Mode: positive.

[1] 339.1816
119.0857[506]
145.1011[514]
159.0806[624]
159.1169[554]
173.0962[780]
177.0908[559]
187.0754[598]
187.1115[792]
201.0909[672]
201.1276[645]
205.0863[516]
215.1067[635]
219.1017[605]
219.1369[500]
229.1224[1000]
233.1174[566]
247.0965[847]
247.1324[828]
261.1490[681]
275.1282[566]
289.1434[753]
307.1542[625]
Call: Ion C18H27O6+, likely [M+H]+ of C18H26O6; structure open. Retention 286 s.
Annotated peaks: 119.0857 C9H11+; 145.1011 C11H13+ (loss of C7H14O6); 159.0806 C11H11O+ (loss of C7H16O5); 159.1169 C12H15+ (loss of C6H12O6); 173.0962 C12H13O+ (loss of C6H14O5); 177.0908 C11H13O2+ (loss of C7H14O4); 187.1115 C13H15O+ (loss of C5H12O5); 201.1276 C14H17O+ (loss of C4H10O5); 205.0863 C12H13O3+ (loss of C6H14O3); 219.1017 C13H15O3+ (loss of C5H12O3); 229.1224 C15H17O2+ (loss of C3H10O4); 233.1174 C14H17O3+ (loss of C4H10O3); 247.1324 C15H19O3+ (loss of C3H8O3); 261.1490 C16H21O3+ (loss of C2H6O3); 275.1282 C16H19O4+ (loss of C2H8O2); 289.1434 C17H21O4+ (loss of CH6O2); 307.1542 C17H23O5+ (loss of CH4O)

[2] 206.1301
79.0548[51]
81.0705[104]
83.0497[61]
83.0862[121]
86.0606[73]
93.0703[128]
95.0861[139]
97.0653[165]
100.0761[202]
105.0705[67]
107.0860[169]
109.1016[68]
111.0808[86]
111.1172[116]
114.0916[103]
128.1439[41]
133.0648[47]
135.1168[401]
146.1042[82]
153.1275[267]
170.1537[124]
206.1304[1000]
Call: Ion formula probably C10H21ClNO+. Retention 288 s.
Annotated peaks: 79.0548 C6H7+ (loss of C4H14ClNO); 81.0705 C6H9+ (loss of C4H12ClNO); 83.0497 C5H7O+ (loss of C5H14ClN); 83.0862 C6H11+ (loss of C4H10ClNO); 86.0606 C4H8NO+ (loss of C6H13Cl); 93.0703 C7H9+ (loss of C3H12ClNO); 95.0861 C7H11+ (loss of C3H10ClNO); 97.0653 C6H9O+ (loss of C4H12ClN); 100.0761 C5H10NO+ (loss of C5H11Cl); 107.0860 C8H11+ (loss of C2H10ClNO); 109.1016 C8H13+ (loss of C2H8ClNO); 111.0808 C7H11O+ (loss of C3H10ClN); 111.1172 C8H15+ (loss of C2H6ClNO); 114.0916 C6H12NO+ (loss of C4H9Cl); 128.1439 C8H18N+ (loss of C2H3ClO); 170.1537 C10H20NO+ (loss of HCl); 206.1304 C10H21ClNO+ precursor

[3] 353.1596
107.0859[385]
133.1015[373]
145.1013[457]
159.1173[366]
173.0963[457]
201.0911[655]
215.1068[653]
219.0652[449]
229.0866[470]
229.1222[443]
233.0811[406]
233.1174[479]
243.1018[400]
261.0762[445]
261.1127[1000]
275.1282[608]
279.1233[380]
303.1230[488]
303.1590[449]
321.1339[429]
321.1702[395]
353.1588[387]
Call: Ion C18H25O7+, likely [M+H]+ of C18H24O7; structure open. Retention 288 s.
Annotated peaks: 107.0859 C8H11+; 133.1015 C10H13+; 145.1013 C11H13+; 159.1173 C12H15+ (loss of C6H10O7); 173.0963 C12H13O+ (loss of C6H12O6); 201.0911 C13H13O2+ (loss of C5H12O5); 215.1068 C14H15O2+ (loss of C4H10O5); 219.0652 C12H11O4+ (loss of C6H14O3); 229.1222 C15H17O2+ (loss of C3H8O5); 233.0811 C13H13O4+ (loss of C5H12O3); 233.1174 C14H17O3+ (loss of C4H8O4); 243.1018 C15H15O3+ (loss of C3H10O4); 261.1127 C15H17O4+ (loss of C3H8O3); 275.1282 C16H19O4+ (loss of C2H6O3); 279.1233 C15H19O5+ (loss of C3H6O2); 303.1230 C17H19O5+ (loss of CH6O2); 321.1339 C17H21O6+ (loss of CH4O); 353.1588 C18H25O7+ precursor

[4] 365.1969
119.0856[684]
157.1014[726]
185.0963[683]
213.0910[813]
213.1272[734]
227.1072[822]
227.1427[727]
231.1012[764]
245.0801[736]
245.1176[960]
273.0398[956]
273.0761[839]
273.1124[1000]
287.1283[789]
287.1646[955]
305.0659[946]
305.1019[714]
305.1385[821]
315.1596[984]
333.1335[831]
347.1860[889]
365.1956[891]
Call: The ion is C20H29O6+. Retention 272 s.
Annotated peaks: 119.0856 C9H11+; 157.1014 C12H13+; 185.0963 C13H13O+ (loss of C7H16O5); 213.1272 C15H17O+ (loss of C5H12O5); 227.1427 C16H19O+ (loss of C4H10O5); 231.1012 C14H15O3+ (loss of C6H14O3); 245.1176 C15H17O3+ (loss of C5H12O3); 287.1283 C17H19O4+ (loss of C3H10O2); 287.1646 C18H23O3+ (loss of C2H6O3); 305.1385 C17H21O5+ (loss of C3H8O); 315.1596 C19H23O4+ (loss of CH6O2); 347.1860 C20H27O5+ (loss of H2O); 365.1956 C20H29O6+ precursor

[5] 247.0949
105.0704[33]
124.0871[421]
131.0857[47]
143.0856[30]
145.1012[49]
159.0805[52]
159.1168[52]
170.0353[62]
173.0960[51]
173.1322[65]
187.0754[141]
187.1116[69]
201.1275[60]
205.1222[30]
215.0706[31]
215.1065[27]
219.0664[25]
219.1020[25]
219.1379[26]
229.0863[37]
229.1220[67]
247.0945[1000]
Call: Ion C12H16NaO4+, likely [M+Na]+ of C12H16O4; structure open. Retention 271 s.
Annotated peaks: 105.0704 C8H9+ (loss of C4H7NaO4); 131.0857 C10H11+ (loss of C2H5NaO4); 143.0856 C11H11+ (loss of CH5NaO4); 145.1012 C11H13+ (loss of CH3NaO4); 159.0805 C11H11O+ (loss of CH5NaO3); 173.0960 C12H13O+ (loss of H3NaO3); 187.0754 C12H11O2+ (loss of H5NaO2); 247.0945 C12H16NaO4+ precursor

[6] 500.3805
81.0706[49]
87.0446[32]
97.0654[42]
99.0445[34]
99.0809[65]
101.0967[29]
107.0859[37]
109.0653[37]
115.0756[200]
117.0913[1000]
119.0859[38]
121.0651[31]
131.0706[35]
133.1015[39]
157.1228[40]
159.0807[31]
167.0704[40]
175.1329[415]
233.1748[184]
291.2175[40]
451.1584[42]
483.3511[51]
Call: [M+NH4]+ of C24H50O9; best candidate, uncertain: PPG (8), CC(O)COC(C)COC(C)COC(C)COC(C)COC(C)COC(C)COC(C)CO. Likely class: Organooxygen compounds. Retention 271 s.
Annotated peaks: 81.0706 C6H9+; 97.0654 C6H9O+; 99.0809 C6H11O+; 115.0756 C6H11O2+; 117.0913 C6H13O2+; 175.1329 C9H19O3+; 233.1748 C12H25O4+
Candidates for C24H50O9 [M+NH4]+, with the chance of each: 62% PPG (8), CC(O)COC(C)COC(C)COC(C)COC(C)COC(C)COC(C)COC(C)CO; 5% OCCCOCCCOCCCOCCCOCCCOCCCOCCCOCCCO; 4% CC(O)COC(C)COC(C)COC(C)COCC(C)OCC(C)OCC(C)OCC(C)O; 29% none of these

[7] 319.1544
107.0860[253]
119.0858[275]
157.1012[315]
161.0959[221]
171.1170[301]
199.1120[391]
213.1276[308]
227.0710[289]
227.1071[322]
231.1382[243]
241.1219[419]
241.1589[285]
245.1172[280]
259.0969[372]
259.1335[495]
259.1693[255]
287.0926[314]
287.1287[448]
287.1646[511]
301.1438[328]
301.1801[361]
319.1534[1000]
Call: The ion is C18H23O5+. Retention 287 s.
Annotated peaks: 107.0860 C8H11+; 119.0858 C9H11+; 157.1012 C12H13+ (loss of C6H10O5); 161.0959 C11H13O+ (loss of C7H10O4); 171.1170 C13H15+ (loss of C5H8O5); 199.1120 C14H15O+ (loss of C4H8O4); 213.1276 C15H17O+ (loss of C3H6O4); 227.1071 C15H15O2+ (loss of C3H8O3); 231.1382 C15H19O2+ (loss of C3H4O3); 241.1219 C16H17O2+ (loss of C2H6O3); 241.1589 C17H21O+ (loss of CH2O4); 245.1172 C15H17O3+ (loss of C3H6O2); 259.0969 C15H15O4+ (loss of C3H8O); 259.1335 C16H19O3+ (loss of C2H4O2); 287.1287 C17H19O4+ (loss of CH4O); 301.1438 C18H21O4+ (loss of H2O); 319.1534 C18H23O5+ precursor

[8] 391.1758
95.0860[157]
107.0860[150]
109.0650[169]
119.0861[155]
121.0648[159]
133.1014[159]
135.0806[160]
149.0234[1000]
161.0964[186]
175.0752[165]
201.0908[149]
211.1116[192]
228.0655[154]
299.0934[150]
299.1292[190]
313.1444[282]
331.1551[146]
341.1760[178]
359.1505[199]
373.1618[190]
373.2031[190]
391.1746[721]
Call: [M+H]+ of C21H26O7; a weak lead is Salvinorin B, COC(=O)C1CC(O)C(=O)C2C1(C)CCC1C(=O)OC(c3ccoc3)CC12C or something close to it. Retention 270 s.
Annotated peaks: 95.0860 C7H11+; 107.0860 C8H11+; 109.0650 C7H9O+; 119.0861 C9H11+; 121.0648 C8H9O+; 133.1014 C10H13+; 135.0806 C9H11O+; 149.0234 C8H5O3+; 161.0964 C11H13O+; 175.0752 C11H11O2+; 201.0908 C13H13O2+ (loss of C8H14O5); 211.1116 C15H15O+ (loss of C6H12O6); 299.1292 C18H19O4+ (loss of C3H8O3); 313.1444 C19H21O4+ (loss of C2H6O3); 331.1551 C19H23O5+ (loss of C2H4O2); 359.1505 C20H23O6+ (loss of CH4O); 391.1746 C21H27O7+ precursor
Candidates for C21H26O7 [M+H]+, with the chance of each: 39% Salvinorin B, COC(=O)C1CC(O)C(=O)C2C1(C)CCC1C(=O)OC(c3ccoc3)CC12C; 10% COC1=CC(O)C2CC3OC(=O)CC4C(C)=C(OC)C(=O)C(C2(C)C1=O)C34C; 7% C=C1CC23CC1(O)CCC2C12C=COC(O1)C(C)(C(=O)OC)C2C3C(=O)OC; 5% COC1=CCC2CC3OC(=O)CC4(O)C(C)=C(OC)C(=O)C(C2(C)C1=O)C34C (in silico); 39% none of these

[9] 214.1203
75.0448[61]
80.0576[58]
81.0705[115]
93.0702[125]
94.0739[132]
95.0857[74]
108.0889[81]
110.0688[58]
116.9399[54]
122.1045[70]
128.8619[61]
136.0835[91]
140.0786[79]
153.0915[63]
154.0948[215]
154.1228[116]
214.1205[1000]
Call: Fragments with one fitting formula: 95.0857 C7H11+, 93.0702 C7H9+, 81.0705 C6H9+, 75.0448 C3H7O2+. Retention 280 s.

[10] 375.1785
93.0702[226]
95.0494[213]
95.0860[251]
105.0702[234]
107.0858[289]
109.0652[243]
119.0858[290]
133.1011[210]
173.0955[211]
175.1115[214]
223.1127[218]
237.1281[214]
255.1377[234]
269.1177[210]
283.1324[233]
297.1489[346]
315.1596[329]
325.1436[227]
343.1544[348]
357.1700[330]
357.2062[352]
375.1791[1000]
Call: The ion is C21H27O6+. Retention 286 s.
Annotated peaks: 93.0702 C7H9+; 95.0494 C6H7O+; 95.0860 C7H11+; 105.0702 C8H9+; 107.0858 C8H11+; 109.0652 C7H9O+; 119.0858 C9H11+; 133.1011 C10H13+; 175.1115 C12H15O+; 223.1127 C16H15O+ (loss of C5H12O5); 237.1281 C17H17O+ (loss of C4H10O5); 255.1377 C17H19O2+ (loss of C4H8O4); 269.1177 C17H17O3+ (loss of C4H10O3); 283.1324 C18H19O3+ (loss of C3H8O3); 297.1489 C19H21O3+ (loss of C2H6O3); 315.1596 C19H23O4+ (loss of C2H4O2); 325.1436 C20H21O4+ (loss of CH6O2); 343.1544 C20H23O5+ (loss of CH4O); 357.1700 C21H25O5+ (loss of H2O); 375.1791 C21H27O6+ precursor

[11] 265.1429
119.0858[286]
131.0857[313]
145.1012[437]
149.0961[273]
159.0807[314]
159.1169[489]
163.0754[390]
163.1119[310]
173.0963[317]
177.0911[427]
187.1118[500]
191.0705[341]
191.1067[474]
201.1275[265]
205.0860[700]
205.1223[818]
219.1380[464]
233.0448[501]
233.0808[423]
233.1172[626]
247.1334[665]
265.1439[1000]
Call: The ion is C15H21O4+. A better scan would help confirm this. Retention 268 s.
Annotated peaks: 119.0858 C9H11+ (loss of C6H10O4); 131.0857 C10H11+ (loss of C5H10O4); 145.1012 C11H13+ (loss of C4H8O4); 149.0961 C10H13O+ (loss of C5H8O3); 159.0807 C11H11O+ (loss of C4H10O3); 159.1169 C12H15+ (loss of C3H6O4); 163.0754 C10H11O2+ (loss of C5H10O2); 163.1119 C11H15O+ (loss of C4H6O3); 173.0963 C12H13O+ (loss of C3H8O3); 177.0911 C11H13O2+ (loss of C4H8O2); 187.1118 C13H15O+ (loss of C2H6O3); 191.0705 C11H11O3+ (loss of C4H10O); 191.1067 C12H15O2+ (loss of C3H6O2); 201.1275 C14H17O+ (loss of CH2O2 + H2O); 205.0860 C12H13O3+ (loss of C3H8O); 205.1223 C13H17O2+ (loss of C2H4O2); 219.1380 C14H19O2+ (loss of CH2O2); 233.1172 C14H17O3+ (loss of CH4O); 247.1334 C15H19O3+ (loss of H2O); 265.1439 C15H21O4+ precursor

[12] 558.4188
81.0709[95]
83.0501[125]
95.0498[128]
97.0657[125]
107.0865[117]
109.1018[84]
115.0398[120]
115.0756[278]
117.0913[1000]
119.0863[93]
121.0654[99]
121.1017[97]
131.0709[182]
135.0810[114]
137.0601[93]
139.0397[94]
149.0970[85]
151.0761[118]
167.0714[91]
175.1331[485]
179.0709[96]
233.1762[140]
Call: Likely PPG (9), CC(O)COC(C)COC(C)COC(C)COC(C)COC(C)COC(C)COC(C)COC(C)CO or a close isomer (C27H56O10, [M+NH4]+). Likely class: Organooxygen compounds. A better scan would help confirm this. Retention 287 s.
Annotated peaks: 81.0709 C6H9+; 83.0501 C5H7O+; 95.0498 C6H7O+; 97.0657 C6H9O+; 107.0865 C8H11+; 109.1018 C8H13+; 115.0398 C5H7O3+; 115.0756 C6H11O2+; 117.0913 C6H13O2+; 119.0863 C9H11+; 121.0654 C8H9O+; 121.1017 C9H13+; 131.0709 C6H11O3+; 135.0810 C9H11O+; 137.0601 C8H9O2+; 139.0397 C7H7O3+; 149.0970 C10H13O+; 151.0761 C9H11O2+; 167.0714 C9H11O3+; 175.1331 C9H19O3+; 179.0709 C10H11O3+; 233.1762 C12H25O4+
Candidates for C27H56O10 [M+NH4]+, with the chance of each: 29% PPG (9), CC(O)COC(C)COC(C)COC(C)COC(C)COC(C)COC(C)COC(C)COC(C)CO; 71% none of these

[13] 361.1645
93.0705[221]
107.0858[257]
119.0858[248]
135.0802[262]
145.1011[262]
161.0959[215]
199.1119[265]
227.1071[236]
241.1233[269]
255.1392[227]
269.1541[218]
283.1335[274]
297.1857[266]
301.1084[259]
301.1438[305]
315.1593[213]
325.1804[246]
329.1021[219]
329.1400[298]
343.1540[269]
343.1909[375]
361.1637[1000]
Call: Ion C20H25O6+, likely [M+H]+ of C20H24O6; structure open. Retention 270 s.
Annotated peaks: 93.0705 C7H9+; 107.0858 C8H11+; 119.0858 C9H11+; 135.0802 C9H11O+; 145.1011 C11H13+; 161.0959 C11H13O+; 199.1119 C14H15O+ (loss of C6H10O5); 227.1071 C15H15O2+ (loss of C5H10O4); 241.1233 C16H17O2+ (loss of C4H8O4); 255.1392 C17H19O2+ (loss of C3H6O4); 269.1541 C18H21O2+ (loss of C2H4O4); 283.1335 C18H19O3+ (loss of C2H6O3); 301.1084 C17H17O5+ (loss of C3H8O); 301.1438 C18H21O4+ (loss of C2H4O2); 315.1593 C19H23O4+ (loss of CH2O2); 329.1400 C19H21O5+ (loss of CH4O); 343.1540 C20H23O5+ (loss of H2O); 361.1637 C20H25O6+ precursor

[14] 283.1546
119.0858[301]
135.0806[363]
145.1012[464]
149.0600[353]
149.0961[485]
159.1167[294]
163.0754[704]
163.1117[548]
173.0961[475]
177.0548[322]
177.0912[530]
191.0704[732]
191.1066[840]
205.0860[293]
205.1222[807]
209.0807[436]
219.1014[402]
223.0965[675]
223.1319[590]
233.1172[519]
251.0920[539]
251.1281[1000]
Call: Ion C15H23O5+, likely [M+H]+ of C15H22O5; structure open. Retention 273 s.
Annotated peaks: 119.0858 C9H11+ (loss of C6H12O5); 135.0806 C9H11O+ (loss of C6H12O4); 145.1012 C11H13+ (loss of C4H10O5); 149.0600 C9H9O2+ (loss of C6H14O3); 149.0961 C10H13O+ (loss of C5H10O4); 159.1167 C12H15+ (loss of C3H8O5); 163.0754 C10H11O2+ (loss of C5H12O3); 163.1117 C11H15O+ (loss of C4H8O4); 173.0961 C12H13O+ (loss of C3H10O4); 177.0912 C11H13O2+ (loss of C4H10O3); 191.1066 C12H15O2+ (loss of C3H8O3); 205.0860 C12H13O3+ (loss of C3H10O2); 205.1222 C13H17O2+ (loss of C2H6O3); 209.0807 C11H13O4+ (loss of C4H10O); 219.1014 C13H15O3+ (loss of C2H8O2); 223.0965 C12H15O4+ (loss of C3H8O); 233.1172 C14H17O3+ (loss of CH6O2); 251.1281 C14H19O4+ (loss of CH4O)

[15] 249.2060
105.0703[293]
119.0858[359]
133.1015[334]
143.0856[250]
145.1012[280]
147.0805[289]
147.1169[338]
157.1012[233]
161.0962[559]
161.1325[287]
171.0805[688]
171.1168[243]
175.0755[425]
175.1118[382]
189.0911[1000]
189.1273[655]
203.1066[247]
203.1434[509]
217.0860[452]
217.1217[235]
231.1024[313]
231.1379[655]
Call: Ion formula probably C13H29O4+. A better scan would help confirm this. Much of the strong signal is not assigned to this ion. Retention 284 s.

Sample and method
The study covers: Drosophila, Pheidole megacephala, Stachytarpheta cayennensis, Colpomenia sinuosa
Instrument: Q Exactive
Preparation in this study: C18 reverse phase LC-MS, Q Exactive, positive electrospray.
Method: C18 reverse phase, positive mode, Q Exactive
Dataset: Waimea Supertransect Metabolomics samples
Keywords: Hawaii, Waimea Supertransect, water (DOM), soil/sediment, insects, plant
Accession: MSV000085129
